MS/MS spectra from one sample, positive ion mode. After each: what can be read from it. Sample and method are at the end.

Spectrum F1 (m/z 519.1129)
475.1242 = 2
434.1166 = 4
433.1128 = 20 (C21H21O10+ (C3H2O3 lost))
272.0634 = 11
271.0598 = 100 (C15H11O5+)
Annotation: Tentatively O=C(O)CC(=O)OCC1OC(Oc2cc(O)c3c(=O)cc(-c4ccc(O)cc4)oc3c2)C(O)C(O)C1O or a related isomer (C24H22O13, [M+H]+). (p = 0.57). Elutes at 3020 s. Collision energy 35.

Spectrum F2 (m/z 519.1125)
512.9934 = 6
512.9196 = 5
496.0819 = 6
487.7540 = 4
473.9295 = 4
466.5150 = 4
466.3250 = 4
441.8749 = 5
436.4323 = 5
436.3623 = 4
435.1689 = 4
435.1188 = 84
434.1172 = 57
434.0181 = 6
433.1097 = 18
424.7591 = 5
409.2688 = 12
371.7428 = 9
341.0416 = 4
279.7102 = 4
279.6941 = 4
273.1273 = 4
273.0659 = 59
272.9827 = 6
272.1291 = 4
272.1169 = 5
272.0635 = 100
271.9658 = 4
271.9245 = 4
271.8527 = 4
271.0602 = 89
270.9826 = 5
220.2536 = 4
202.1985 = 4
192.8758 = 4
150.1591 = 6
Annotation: Composition C24H23O13+; not identified further. This scan alone may not settle the call. Elutes at 3040 s. Collision energy 35.

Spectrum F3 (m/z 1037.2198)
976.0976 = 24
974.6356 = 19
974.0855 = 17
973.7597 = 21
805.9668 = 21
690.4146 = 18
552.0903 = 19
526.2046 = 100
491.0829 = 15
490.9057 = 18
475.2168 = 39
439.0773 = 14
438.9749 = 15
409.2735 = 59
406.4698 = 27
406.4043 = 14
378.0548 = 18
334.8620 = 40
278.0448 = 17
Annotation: Best ion formula, uncertain: C48H45O26+. This ion alone may not settle the call. Much of the strong signal is not assigned to this ion. Elutes at 3044 s. Collision energy 35.

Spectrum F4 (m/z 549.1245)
505.1346 = 2
464.1273 = 4
463.1242 = 16 (C22H23O11+ (C3H2O3 lost))
302.0742 = 13
301.0704 = 100 (C16H13O6+)
286.0475 = 2
Annotation: Tentatively Luteolin 4'-methyl ether 7-(6''-malonylglucoside), COc1ccc(-c2cc(=O)c3c(O)cc(OC4OC(COC(=O)CC(=O)O)C(O)C(O)C4O)cc3o2)cc1O or a related isomer (C25H24O14, [M+H]+). (p = 0.52). Elutes at 3055 s. Collision energy 35.
Ranked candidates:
- Luteolin 4'-methyl ether 7-(6''-malonylglucoside), COc1ccc(-c2cc(=O)c3c(O)cc(OC4OC(COC(=O)CC(=O)O)C(O)C(O)C4O)cc3o2)cc1O as [M+H]+: 0.08
- Chrysoeriol 7-O-(6''-malonyl-glucoside), COc1cc(-c2cc(=O)c3c(O)cc(OC4OC(COC(=O)CC(=O)O)C(O)C(O)C4O)cc3o2)ccc1O as [M+H]+: 0.06
- Peonidin 3-(6''-malonyl-glucoside), COc1cc(-c2[o+]c3cc(O)cc(O)c3cc2OC2OC(COC(=O)CC(=O)O)C(O)C(O)C2O)ccc1O as [M]+: 0.05
- other: 0.81

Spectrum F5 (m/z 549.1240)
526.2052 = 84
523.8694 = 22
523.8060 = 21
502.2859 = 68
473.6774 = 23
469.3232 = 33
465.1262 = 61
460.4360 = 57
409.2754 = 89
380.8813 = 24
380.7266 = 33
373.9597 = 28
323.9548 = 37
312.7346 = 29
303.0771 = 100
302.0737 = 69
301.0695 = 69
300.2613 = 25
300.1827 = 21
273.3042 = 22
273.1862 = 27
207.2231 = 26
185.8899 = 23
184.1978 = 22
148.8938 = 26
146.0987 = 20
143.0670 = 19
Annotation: Best ion formula, uncertain: C25H25O14+. This scan alone may not settle the call. Much of the strong signal is not assigned to this ion. Elutes at 3081 s. Collision energy 35.

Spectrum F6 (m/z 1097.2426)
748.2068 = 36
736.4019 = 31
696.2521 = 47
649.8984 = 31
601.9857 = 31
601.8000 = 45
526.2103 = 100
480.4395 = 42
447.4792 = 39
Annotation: Best ion formula, uncertain: C50H49O28+. This ion alone may not settle the call. Much of the strong signal is not assigned to this ion. Elutes at 3089 s. Collision energy 35.

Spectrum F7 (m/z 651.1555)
633.1547 = 1
566.1641 = 1
565.1572 = 8 (C26H29O14+ (C3H2O3 lost))
520.1179 = 14
519.1142 = 91 (C24H23O13+)
501.1062 = 2
475.1237 = 6 (C23H23O11+)
434.1211 = 1
433.1136 = 9 (C21H21O10+)
272.0640 = 7
271.0849 = 1
271.0605 = 100 (C15H11O5+)
Annotation: Likely formula C29H30O17 ([M+H]+, ion C29H31O17+). (p = 0.73). Elutes at 3178 s. Collision energy 35.

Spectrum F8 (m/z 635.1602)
504.1207 = 4
503.1176 = 17 (C24H23O12+)
256.0684 = 42
255.0650 = 100 (C15H11O4+)
Annotation: Likely formula C29H30O16 ([M+H]+, ion C29H31O16+). (p = 0.79). Elutes at 3214 s. Collision energy 35.

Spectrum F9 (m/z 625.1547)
607.0562 = 14
587.3920 = 10
587.0793 = 11
581.5674 = 28
519.3137 = 13
502.2971 = 26
487.1028 = 35 (C27H19O9+)
480.4673 = 24
478.2889 = 10
478.2104 = 12
478.1407 = 10
478.0444 = 10
442.0273 = 17
442.0086 = 17
413.0864 = 36 (C21H17O9+)
395.0757 = 73 (C21H15O8+)
381.0387 = 31
356.4250 = 12
356.3076 = 12
339.1081 = 79 (C16H19O8+)
331.8224 = 13
331.6657 = 17
329.0660 = 100 (C17H13O7+)
325.3311 = 21
295.3225 = 10
287.0558 = 44 (C15H11O6+)
276.0119 = 10 (C9H8O10+•)
275.9874 = 9
263.8105 = 11
190.8444 = 12
190.8122 = 10
190.7765 = 10
Annotation: Best ion formula, uncertain: C31H29O14+. (p = 0.80). Elutes at 3288 s. Collision energy 35.
Ranked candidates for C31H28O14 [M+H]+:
- Buddlenoid b, COc1cc(C=CC(=O)OCC2OC(Oc3cc(O)c4c(=O)c(O)c(-c5ccc(O)cc5)oc4c3)C(O)C(O)C2O)ccc1O: 0.11
- 2''-O-Feruloylorientin, COc1cc(C=CC(=O)OC2C(c3c(O)cc(O)c4c(=O)cc(-c5ccc(O)c(O)c5)oc34)OC(CO)C(O)C2O)ccc1O: 0.06
- COc1cc(C=CC(=O)OCC2OC(Oc3c(-c4ccc(O)cc4)oc4cc(O)cc(O)c4c3=O)C(O)C(O)C2O)ccc1O: 0.04
- 4''-Methyl-6''-(3,4-dihydroxy-E-cinnamoyl)isoorientin, COC1C(COC(=O)C=Cc2ccc(O)c(O)c2)OC(c2c(O)cc3oc(-c4ccc(O)c(O)c4)cc(=O)c3c2O)C(O)C1O: 0.04
- other: 0.75

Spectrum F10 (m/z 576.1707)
566.8826 = 6
566.7320 = 4
566.5576 = 5
566.3784 = 3
566.2723 = 4
526.3221 = 5
520.1790 = 4
519.8185 = 5
507.8552 = 4
507.6101 = 5
478.2475 = 3
465.1575 = 5
442.0206 = 12
437.1859 = 5
424.2669 = 5
424.1315 = 4
417.2391 = 5
417.1756 = 4
395.4215 = 3
395.0976 = 100 (C18H19O10+)
394.7963 = 4
370.0890 = 4
370.0308 = 3
357.0753 = 4
357.0453 = 4
307.9154 = 8
307.8018 = 4
307.7838 = 3
261.0327 = 4
261.0146 = 6
260.3153 = 3
225.2760 = 6
203.9919 = 5
202.2580 = 4
180.0388 = 4
180.0256 = 3
Annotation: Best ion formula, uncertain: C27H30NO13+. (p = 0.55). Elutes at 3461 s. Collision energy 35.

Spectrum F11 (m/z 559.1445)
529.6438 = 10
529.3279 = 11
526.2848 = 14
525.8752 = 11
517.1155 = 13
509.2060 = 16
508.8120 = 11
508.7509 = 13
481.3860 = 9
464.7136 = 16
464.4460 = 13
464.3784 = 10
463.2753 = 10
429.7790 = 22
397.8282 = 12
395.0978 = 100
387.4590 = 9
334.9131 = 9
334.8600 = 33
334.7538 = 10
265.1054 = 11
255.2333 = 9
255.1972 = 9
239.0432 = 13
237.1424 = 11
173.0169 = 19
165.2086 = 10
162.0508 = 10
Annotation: Best ion formula, uncertain: C27H27O13+. Much of the strong signal is not assigned to this ion. Elutes at 3533 s. Collision energy 35.

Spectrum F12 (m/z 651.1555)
619.7826 = 3
619.3949 = 4
614.0627 = 3
581.9177 = 3
581.6006 = 8
578.9028 = 3
578.8036 = 3
566.1569 = 7
552.3788 = 4
526.3817 = 3
526.2900 = 3
520.2318 = 3
520.1176 = 84
519.9208 = 2
519.1147 = 92 (C24H23O13+)
506.4303 = 3
502.2749 = 8
444.6814 = 3
444.5294 = 3
442.0162 = 7
272.0639 = 45
271.3300 = 3
271.1043 = 2
271.0605 = 100 (C15H11O5+)
255.7146 = 2
230.1542 = 2
222.9611 = 6
175.8206 = 3
165.8906 = 2
Annotation: Composition C29H31O17+; not identified further. This scan alone may not settle the call. (p = 0.98). Elutes at 3686 s. Collision energy 35.

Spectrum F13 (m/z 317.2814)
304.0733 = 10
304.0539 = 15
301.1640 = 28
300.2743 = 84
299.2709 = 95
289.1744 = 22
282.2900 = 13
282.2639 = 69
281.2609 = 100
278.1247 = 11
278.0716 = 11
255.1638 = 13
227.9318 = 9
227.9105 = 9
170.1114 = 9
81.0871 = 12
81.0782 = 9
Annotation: Precursor loses H2O to 299.2709, 2 H2O to 281.2609. Formula: undetermined. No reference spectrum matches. Elutes at 3872 s. Collision energy 35.

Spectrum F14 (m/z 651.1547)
649.5759 = 4
614.1013 = 3
613.9749 = 3
566.1609 = 8
565.1652 = 11
526.3026 = 3
521.2882 = 3
520.1177 = 80
519.8015 = 3
519.1140 = 100 (C24H23O13+)
518.9165 = 3
502.2774 = 8
487.6879 = 6
487.0251 = 4
446.1005 = 4
428.1553 = 7
409.3241 = 4
409.2028 = 3
400.4481 = 4
394.3768 = 4
394.2945 = 3
394.2739 = 3
393.1640 = 6
381.0417 = 12
378.1235 = 4
378.1012 = 3
352.7791 = 3
334.8586 = 9
272.0640 = 42
271.0604 = 80 (C15H11O5+)
264.0734 = 5
263.9805 = 3
263.9637 = 4
259.2831 = 4
193.2341 = 4
193.2245 = 3
Annotation: Composition C29H31O17+; not identified further. This scan alone may not settle the call. (p = 0.98). Elutes at 3969 s. Collision energy 35.

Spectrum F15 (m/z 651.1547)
621.2449 = 3
620.9597 = 2
586.1196 = 2
585.7441 = 3
581.5594 = 8
565.1580 = 6
558.5402 = 3
554.2054 = 2
554.1407 = 2
553.9144 = 3
539.6842 = 2
535.9492 = 3
526.3165 = 2
526.1656 = 7
520.4006 = 2
520.1185 = 45
520.0671 = 3
519.3613 = 2
519.2581 = 3
519.1141 = 100 (C24H23O13+)
518.7230 = 2
518.3901 = 2
495.1117 = 2
480.4548 = 5
447.9560 = 2
442.0161 = 4
441.9842 = 5
441.8293 = 2
441.7523 = 3
433.1134 = 9 (C21H21O10+)
333.8571 = 2
333.7894 = 3
272.0636 = 26
271.0605 = 80 (C15H11O5+)
207.0422 = 2
183.2327 = 2
Annotation: Composition C29H31O17+; not identified further. This scan alone may not settle the call. (p = 0.98). Elutes at 4020 s. Collision energy 35.

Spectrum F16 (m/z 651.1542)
584.9507 = 4
522.1189 = 8
520.3708 = 3
520.1183 = 76
519.6661 = 4
519.1146 = 92 (C24H23O13+)
455.2935 = 4
455.2396 = 4
442.0319 = 15
430.0132 = 4
429.9438 = 3
425.2067 = 3
425.1428 = 4
425.0356 = 4
411.9150 = 4
409.2421 = 4
406.3876 = 4
394.4385 = 4
394.4075 = 3
394.3481 = 4
394.2378 = 4
381.0646 = 14
355.3510 = 5
272.9236 = 3
272.0644 = 28
271.0607 = 100 (C15H11O5+)
Annotation: Composition C29H31O17+; not identified further. This scan alone may not settle the call. (p = 0.98). Elutes at 4277 s. Collision energy 35.

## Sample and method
Listed for the study as a whole: Petroselinum crispum, blank sample
Acquired on: LTQ-FT (Thermo Fisher Scientific)
Sample: cultivar: Paramount; treatment: greenhouse grown, 15N labeled; tissue: shoot; organism: Petroselinum crispum
Dataset: LC-MS analysis of parsley
Accession: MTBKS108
